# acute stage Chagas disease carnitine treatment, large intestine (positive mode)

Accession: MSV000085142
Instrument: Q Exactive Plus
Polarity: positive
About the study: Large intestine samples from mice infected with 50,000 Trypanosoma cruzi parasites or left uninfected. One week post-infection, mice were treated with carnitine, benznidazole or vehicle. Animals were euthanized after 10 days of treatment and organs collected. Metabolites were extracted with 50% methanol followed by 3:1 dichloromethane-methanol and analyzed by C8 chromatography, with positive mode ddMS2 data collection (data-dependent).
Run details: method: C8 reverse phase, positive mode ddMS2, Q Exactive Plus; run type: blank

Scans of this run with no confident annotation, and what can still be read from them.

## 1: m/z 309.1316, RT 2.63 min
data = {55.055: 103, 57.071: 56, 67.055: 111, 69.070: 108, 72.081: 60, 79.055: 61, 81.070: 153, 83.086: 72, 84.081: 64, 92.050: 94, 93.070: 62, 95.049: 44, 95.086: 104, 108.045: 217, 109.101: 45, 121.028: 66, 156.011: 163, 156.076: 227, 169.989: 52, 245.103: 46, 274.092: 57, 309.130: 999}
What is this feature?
Fragments with one fitting formula: 109.101 C8H13+, 108.045 C6H6NO+, 95.086 C7H11+, 95.049 C6H7O+, 93.070 C7H9+, 92.050 C6H6N+, 84.081 C5H10N+, 83.086 C6H11+, 81.070 C6H9+, 79.055 C6H7+, 72.081 C4H10N+, 69.070 C5H9+, 67.055 C5H7+, 57.071 C4H9+. Formula: undetermined. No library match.

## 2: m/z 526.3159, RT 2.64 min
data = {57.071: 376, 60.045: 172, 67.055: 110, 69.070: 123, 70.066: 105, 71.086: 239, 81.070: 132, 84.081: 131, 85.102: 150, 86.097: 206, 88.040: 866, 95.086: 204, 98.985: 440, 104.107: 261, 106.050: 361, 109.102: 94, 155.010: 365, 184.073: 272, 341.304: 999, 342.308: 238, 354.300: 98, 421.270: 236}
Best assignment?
The ion is C24H49NO9P+. Class: Glycerophospholipids. Estimated probability 1.00.
Peak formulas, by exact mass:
  57.071 = C4H9+
  60.045 = C2H6NO+
  67.055 = C5H7+
  69.070 = C5H9+
  70.066 = C4H8N+
  71.086 = C5H11+
  81.070 = C6H9+
  84.081 = C5H10N+
  85.102 = C6H13+
  86.097 = C5H12N+
  88.040 = C3H6NO2+
  95.086 = C7H11+
  98.985 = H4O4P+
  104.107 = C5H14NO+
  106.050 = C3H8NO3+
  109.102 = C8H13+
  155.010 = C3H8O5P+
  184.073 = C5H15NO4P+
  354.300 = C21H40NO3+

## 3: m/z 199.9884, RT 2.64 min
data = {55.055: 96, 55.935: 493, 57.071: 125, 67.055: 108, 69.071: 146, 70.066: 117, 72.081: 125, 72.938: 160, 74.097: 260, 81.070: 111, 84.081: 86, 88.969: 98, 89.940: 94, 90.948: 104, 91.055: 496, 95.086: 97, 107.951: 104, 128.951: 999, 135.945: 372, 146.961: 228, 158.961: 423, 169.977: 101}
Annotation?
Reads as inorganic or metal-containing ion. Estimated probability 0.80.

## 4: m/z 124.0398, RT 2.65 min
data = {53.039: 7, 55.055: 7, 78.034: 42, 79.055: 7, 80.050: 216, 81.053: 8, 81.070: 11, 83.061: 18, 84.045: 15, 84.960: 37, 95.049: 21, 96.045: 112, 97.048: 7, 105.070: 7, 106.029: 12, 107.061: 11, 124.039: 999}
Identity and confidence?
[M+H]+ of C6H5NO2; a weak lead is nicotinic acid, O=C(O)c1cccnc1 or something close to it. Estimated probability 0.70.
Peak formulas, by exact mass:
  78.034 = C5H4N+ (CH2O2 lost)
  80.050 = C5H6N+ (CO2 lost)
  96.045 = C5H6NO+ (CO lost)
  106.029 = C6H4NO+ (H2O lost)
  124.039 = C6H6NO2+ (precursor)
Possible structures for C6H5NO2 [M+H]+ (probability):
  nicotinic acid, O=C(O)c1cccnc1: 45%
  something else: 55%

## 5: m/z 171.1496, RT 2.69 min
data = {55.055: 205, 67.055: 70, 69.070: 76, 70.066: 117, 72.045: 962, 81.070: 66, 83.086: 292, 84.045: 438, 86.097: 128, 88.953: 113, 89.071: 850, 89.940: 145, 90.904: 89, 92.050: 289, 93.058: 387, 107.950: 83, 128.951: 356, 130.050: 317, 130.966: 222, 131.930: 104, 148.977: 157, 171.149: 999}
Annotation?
Ion C9H19N2O+, likely [M+H]+ of C9H18N2O; structure open. Estimated probability 0.83.
Peak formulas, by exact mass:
  55.055 = C4H7+
  67.055 = C5H7+
  69.070 = C5H9+
  70.066 = C4H8N+
  72.045 = C3H6NO+ (C6H13N lost)
  81.070 = C6H9+ (C3H10N2O lost)
  83.086 = C6H11+ (C3H8N2O lost)
  84.045 = C4H6NO+ (C5H13N lost)
  86.097 = C5H12N+ (C4H7NO lost)
  89.071 = C3H9N2O+ (C6H10 lost)
  92.050 = C6H6N+ (C3H13NO lost)
  93.058 = C6H7N+•
  171.149 = C9H19N2O+ (precursor)
Possible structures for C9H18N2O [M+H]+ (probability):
  3-Cyclohexyl-1,1-dimethylurea, CN(C)C(=O)NC1CCCCC1: 30%
  something else: 70%

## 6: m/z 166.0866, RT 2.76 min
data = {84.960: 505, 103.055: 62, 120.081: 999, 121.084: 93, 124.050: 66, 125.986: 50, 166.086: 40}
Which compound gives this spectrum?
[M+H]+ of C9H11NO2; best candidate, uncertain: Phenylalanine, NC(Cc1ccccc1)C(=O)O. Estimated probability 0.56.
Peak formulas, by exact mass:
  103.055 = C8H7+ (CH5NO2 lost)
  120.081 = C8H10N+ (CH2O2 lost)
  166.086 = C9H12NO2+ (precursor)
Possible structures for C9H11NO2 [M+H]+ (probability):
  Phenylalanine, NC(Cc1ccccc1)C(=O)O: 56%
  something else: 44%

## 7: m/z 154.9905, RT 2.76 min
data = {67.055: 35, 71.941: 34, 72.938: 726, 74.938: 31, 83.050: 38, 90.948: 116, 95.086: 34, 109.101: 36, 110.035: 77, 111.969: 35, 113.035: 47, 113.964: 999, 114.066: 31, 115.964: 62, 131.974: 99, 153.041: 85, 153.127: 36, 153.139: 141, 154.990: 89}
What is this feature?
Probably not a sample metabolite as such: iron adduct ion, FeC4H7N2O+. Estimated probability 0.94.

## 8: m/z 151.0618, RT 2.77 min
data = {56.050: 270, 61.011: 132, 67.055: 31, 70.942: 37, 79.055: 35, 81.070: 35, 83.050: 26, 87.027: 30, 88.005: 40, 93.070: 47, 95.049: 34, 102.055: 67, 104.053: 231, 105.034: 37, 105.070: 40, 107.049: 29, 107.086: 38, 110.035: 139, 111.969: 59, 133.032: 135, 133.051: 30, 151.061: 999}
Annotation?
The ion is C6H7N4O+.

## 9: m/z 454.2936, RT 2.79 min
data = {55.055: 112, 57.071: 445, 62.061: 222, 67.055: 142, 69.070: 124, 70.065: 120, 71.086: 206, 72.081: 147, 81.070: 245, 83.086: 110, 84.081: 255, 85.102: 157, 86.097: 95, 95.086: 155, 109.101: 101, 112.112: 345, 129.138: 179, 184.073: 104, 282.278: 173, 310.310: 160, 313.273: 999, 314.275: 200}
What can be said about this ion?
The ion is C21H45NO7P+. Estimated probability 1.00.
Peak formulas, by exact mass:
  55.055 = C4H7+
  57.071 = C4H9+
  62.061 = C2H8NO+
  67.055 = C5H7+
  69.070 = C5H9+
  70.065 = C4H8N+
  71.086 = C5H11+
  72.081 = C4H10N+
  81.070 = C6H9+
  83.086 = C6H11+
  84.081 = C5H10N+
  85.102 = C6H13+
  86.097 = C5H12N+
  95.086 = C7H11+
  109.101 = C8H13+
  112.112 = C7H14N+
  184.073 = C9H12O4+•

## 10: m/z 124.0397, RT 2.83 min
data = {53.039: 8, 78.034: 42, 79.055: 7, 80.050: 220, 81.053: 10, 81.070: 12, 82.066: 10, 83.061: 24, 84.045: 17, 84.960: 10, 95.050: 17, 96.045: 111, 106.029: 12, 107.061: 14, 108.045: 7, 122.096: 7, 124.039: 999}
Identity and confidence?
[M+H]+ of C6H5NO2; best candidate, uncertain: nicotinic acid, O=C(O)c1cccnc1. Class: Pyridines and derivatives. Estimated probability 0.66.
Peak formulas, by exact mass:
  78.034 = C5H4N+ (CH2O2 lost)
  80.050 = C5H6N+ (CO2 lost)
  96.045 = C5H6NO+ (CO lost)
  106.029 = C6H4NO+ (H2O lost)
  124.039 = C6H6NO2+ (precursor)
Possible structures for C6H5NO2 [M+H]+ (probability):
  nicotinic acid, O=C(O)c1cccnc1: 66%
  something else: 34%

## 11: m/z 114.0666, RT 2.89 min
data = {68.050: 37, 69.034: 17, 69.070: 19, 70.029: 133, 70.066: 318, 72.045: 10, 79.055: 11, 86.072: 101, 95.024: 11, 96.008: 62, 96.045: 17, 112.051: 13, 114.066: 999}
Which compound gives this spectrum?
Ion C4H8N3O+, likely [M+H]+ of C4H7N3O; structure open.

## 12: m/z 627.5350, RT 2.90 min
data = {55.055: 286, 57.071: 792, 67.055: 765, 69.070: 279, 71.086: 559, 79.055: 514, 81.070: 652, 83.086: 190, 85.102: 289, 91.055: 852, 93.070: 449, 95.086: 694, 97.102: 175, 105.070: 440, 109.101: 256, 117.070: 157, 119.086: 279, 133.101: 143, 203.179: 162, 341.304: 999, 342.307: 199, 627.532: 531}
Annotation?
Fragments with one fitting formula: 133.101 C10H13+, 119.086 C9H11+, 117.070 C9H9+, 109.101 C8H13+, 105.070 C8H9+, 97.102 C7H13+, 95.086 C7H11+, 93.070 C7H9+, 91.055 C7H7+, 85.102 C6H13+, 83.086 C6H11+, 81.070 C6H9+, 79.055 C6H7+, 71.086 C5H11+, 69.070 C5H9+, 67.055 C5H7+, 57.071 C4H9+, 55.055 C4H7+. Formula: undetermined. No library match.

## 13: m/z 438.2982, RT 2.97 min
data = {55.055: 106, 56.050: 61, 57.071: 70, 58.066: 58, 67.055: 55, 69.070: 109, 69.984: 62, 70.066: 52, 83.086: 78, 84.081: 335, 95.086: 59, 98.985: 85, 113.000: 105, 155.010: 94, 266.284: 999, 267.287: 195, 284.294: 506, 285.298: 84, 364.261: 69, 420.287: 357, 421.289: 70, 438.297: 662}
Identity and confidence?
The ion is C21H45NO6P+.

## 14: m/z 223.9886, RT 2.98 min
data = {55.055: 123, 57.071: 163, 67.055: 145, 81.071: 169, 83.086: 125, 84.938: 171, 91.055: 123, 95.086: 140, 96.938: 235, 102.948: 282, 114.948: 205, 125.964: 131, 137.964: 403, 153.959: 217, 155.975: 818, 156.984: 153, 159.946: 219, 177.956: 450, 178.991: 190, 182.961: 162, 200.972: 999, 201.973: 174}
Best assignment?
Reads as inorganic or metal-containing ion. Estimated probability 0.80.

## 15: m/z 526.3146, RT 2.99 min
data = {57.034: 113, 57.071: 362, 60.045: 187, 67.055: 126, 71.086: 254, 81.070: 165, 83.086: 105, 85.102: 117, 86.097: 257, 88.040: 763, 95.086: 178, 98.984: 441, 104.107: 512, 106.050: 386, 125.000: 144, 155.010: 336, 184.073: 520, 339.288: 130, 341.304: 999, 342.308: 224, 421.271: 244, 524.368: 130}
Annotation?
The ion is C24H49NO9P+. Estimated probability 1.00.
Peak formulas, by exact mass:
  57.034 = C3H5O+
  57.071 = C4H9+
  60.045 = C2H6NO+
  67.055 = C5H7+
  71.086 = C5H11+
  81.070 = C6H9+
  83.086 = C6H11+
  85.102 = C6H13+
  86.097 = C5H12N+
  88.040 = C3H6NO2+
  95.086 = C7H11+
  98.984 = H4O4P+
  104.107 = C5H14NO+
  106.050 = C3H8NO3+
  125.000 = C2H6O4P+
  155.010 = C3H8O5P+
  184.073 = C5H15NO4P+

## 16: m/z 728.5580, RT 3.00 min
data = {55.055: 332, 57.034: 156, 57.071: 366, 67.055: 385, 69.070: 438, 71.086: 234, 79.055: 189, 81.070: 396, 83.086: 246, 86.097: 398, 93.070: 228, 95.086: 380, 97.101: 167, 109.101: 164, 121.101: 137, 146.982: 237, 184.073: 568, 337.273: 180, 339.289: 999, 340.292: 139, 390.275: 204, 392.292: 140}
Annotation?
The ion is C41H79NO7P+. Estimated probability 0.91.
Peak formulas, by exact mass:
  55.055 = C4H7+
  57.034 = C3H5O+
  57.071 = C4H9+
  67.055 = C5H7+
  69.070 = C5H9+
  71.086 = C5H11+
  79.055 = C6H7+
  81.070 = C6H9+
  83.086 = C6H11+
  86.097 = C5H12N+
  93.070 = C7H9+
  95.086 = C7H11+
  97.101 = C7H13+
  109.101 = C8H13+
  121.101 = C9H13+
  184.073 = C5H15NO4P+
  337.273 = C21H37O3+

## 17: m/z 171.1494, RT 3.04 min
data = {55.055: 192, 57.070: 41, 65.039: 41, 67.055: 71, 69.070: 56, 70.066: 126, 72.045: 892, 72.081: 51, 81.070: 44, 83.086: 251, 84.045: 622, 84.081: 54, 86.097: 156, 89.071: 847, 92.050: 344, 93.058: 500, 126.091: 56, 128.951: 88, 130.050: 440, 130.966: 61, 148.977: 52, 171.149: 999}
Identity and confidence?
Ion formula probably C9H19N2O+. Estimated probability 0.57.
Peak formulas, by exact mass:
  55.055 = C4H7+
  57.070 = C4H9+
  65.039 = C5H5+
  67.055 = C5H7+
  69.070 = C5H9+
  70.066 = C4H8N+
  72.045 = C3H6NO+ (C6H13N lost)
  72.081 = C4H10N+ (C5H9NO lost)
  81.070 = C6H9+ (C3H10N2O lost)
  83.086 = C6H11+ (C3H8N2O lost)
  84.045 = C4H6NO+ (C5H13N lost)
  84.081 = C5H10N+ (C4H9NO lost)
  86.097 = C5H12N+ (C4H7NO lost)
  89.071 = C3H9N2O+ (C6H10 lost)
  92.050 = C6H6N+ (C3H13NO lost)
  93.058 = C6H7N+•
  126.091 = C7H12NO+ (C2H7N lost)
  171.149 = C9H19N2O+ (precursor)

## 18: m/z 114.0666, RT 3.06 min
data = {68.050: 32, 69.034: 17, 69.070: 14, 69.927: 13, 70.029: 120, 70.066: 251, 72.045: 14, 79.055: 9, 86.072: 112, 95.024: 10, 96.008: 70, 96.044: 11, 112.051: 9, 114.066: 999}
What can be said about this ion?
Ion C4H8N3O+, likely [M+H]+ of C4H7N3O; structure open.

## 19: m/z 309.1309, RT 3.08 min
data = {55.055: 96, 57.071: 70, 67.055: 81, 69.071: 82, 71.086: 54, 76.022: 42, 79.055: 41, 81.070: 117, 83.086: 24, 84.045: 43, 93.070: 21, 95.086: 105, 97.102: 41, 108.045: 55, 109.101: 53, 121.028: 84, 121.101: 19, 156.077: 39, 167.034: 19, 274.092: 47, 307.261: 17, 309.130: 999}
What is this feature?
Ion formula probably C11H21N2O8+. This spectrum alone may not be enough to confirm it. Estimated probability 0.60.
Peak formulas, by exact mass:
  55.055 = C4H7+
  57.071 = C4H9+
  67.055 = C5H7+
  69.071 = C5H9+
  71.086 = C5H11+
  79.055 = C6H7+
  81.070 = C6H9+
  83.086 = C6H11+
  84.045 = C4H6NO+
  93.070 = C7H9+
  95.086 = C7H11+
  97.102 = C7H13+
  108.045 = C6H6NO+
  109.101 = C8H13+
  121.028 = C7H5O2+
  121.101 = C9H13+
  167.034 = C8H7O4+
  274.092 = C11H16NO7+ (H2O + NH3 lost)
  309.130 = C11H21N2O8+ (precursor)
Possible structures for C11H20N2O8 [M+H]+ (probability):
  NC(=O)CCC(NCC(=O)C(O)C(O)C(O)CO)C(=O)O: 26%
  something else: 74%

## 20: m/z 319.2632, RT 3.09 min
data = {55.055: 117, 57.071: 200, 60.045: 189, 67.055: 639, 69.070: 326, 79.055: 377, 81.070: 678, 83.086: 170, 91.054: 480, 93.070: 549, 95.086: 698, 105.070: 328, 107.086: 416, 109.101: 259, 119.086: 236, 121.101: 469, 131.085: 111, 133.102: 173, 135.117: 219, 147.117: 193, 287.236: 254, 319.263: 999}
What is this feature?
Losses from the precursor: CH4O to 287.236. Fragments with one fitting formula: 147.117 C11H15+, 135.117 C10H15+, 133.102 C10H13+, 121.101 C9H13+, 119.086 C9H11+, 109.101 C8H13+, 107.086 C8H11+, 105.070 C8H9+, 95.086 C7H11+, 93.070 C7H9+, 91.054 C7H7+, 83.086 C6H11+, 81.070 C6H9+, 79.055 C6H7+, 69.070 C5H9+, 67.055 C5H7+, 60.045 C2H6NO+, 57.071 C4H9+, 55.055 C4H7+. Formula: undetermined. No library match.

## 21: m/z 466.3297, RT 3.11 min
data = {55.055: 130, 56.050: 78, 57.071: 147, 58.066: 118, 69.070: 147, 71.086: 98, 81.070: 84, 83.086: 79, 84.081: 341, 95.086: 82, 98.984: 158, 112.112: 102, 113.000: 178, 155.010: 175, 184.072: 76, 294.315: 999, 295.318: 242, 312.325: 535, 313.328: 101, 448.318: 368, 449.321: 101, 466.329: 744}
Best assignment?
The ion is C23H49NO6P+.

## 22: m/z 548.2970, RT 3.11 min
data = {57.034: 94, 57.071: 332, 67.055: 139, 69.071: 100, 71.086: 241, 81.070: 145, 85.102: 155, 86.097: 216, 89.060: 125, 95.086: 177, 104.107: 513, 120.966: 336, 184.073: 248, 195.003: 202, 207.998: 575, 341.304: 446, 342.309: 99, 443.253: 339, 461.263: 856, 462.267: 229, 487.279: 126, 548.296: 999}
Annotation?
The ion is C24H48NNaO9P+. Class: Glycerophospholipids. Estimated probability 0.93.
Peak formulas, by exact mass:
  57.034 = C3H5O+
  57.071 = C4H9+
  67.055 = C5H7+
  69.071 = C5H9+
  71.086 = C5H11+
  81.070 = C6H9+
  85.102 = C6H13+
  86.097 = C5H12N+
  89.060 = C4H9O2+
  95.086 = C7H11+
  104.107 = C5H14NO+
  195.003 = C3H9NaO6P+
  207.998 = C3H8NNaO6P+
  487.279 = C23H45NaO7P+ (CH3NO2 lost)
  548.296 = C24H48NNaO9P+ (precursor)
